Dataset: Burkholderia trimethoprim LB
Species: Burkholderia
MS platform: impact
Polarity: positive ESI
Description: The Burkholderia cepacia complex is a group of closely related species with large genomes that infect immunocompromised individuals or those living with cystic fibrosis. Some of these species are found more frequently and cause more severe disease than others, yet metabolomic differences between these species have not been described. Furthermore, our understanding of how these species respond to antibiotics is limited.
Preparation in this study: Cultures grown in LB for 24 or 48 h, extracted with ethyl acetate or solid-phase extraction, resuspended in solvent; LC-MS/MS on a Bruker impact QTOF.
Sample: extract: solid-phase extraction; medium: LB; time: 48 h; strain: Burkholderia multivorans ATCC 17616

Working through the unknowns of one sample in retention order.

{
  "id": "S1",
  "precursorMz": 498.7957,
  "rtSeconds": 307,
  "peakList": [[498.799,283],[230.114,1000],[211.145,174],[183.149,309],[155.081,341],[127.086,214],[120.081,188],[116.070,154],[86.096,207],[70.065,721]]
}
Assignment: Fragments with one fitting formula: 116.070 C5H10NO2+, 86.096 C5H12N+, 70.065 C4H8N+. Commonly read as 86.096 (leucine or isoleucine immonium), 70.065 (proline immonium), though other structures fit.

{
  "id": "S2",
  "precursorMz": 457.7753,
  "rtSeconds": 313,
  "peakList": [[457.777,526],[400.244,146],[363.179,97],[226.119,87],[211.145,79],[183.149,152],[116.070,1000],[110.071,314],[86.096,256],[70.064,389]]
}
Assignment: Fragments with one fitting formula: 116.070 C5H10NO2+, 86.096 C5H12N+, 70.064 C4H8N+. Commonly read as 86.096 (leucine or isoleucine immonium), 70.064 (proline immonium), though other structures fit.

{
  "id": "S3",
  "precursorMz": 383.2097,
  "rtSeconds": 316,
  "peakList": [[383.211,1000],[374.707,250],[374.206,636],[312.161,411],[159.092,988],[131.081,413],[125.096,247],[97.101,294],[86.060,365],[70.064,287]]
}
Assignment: Fragments with one fitting formula: 97.101 C7H13+, 86.060 C4H8NO+, 70.064 C4H8N+. Commonly read as 70.064 (proline immonium), though other structures fit.
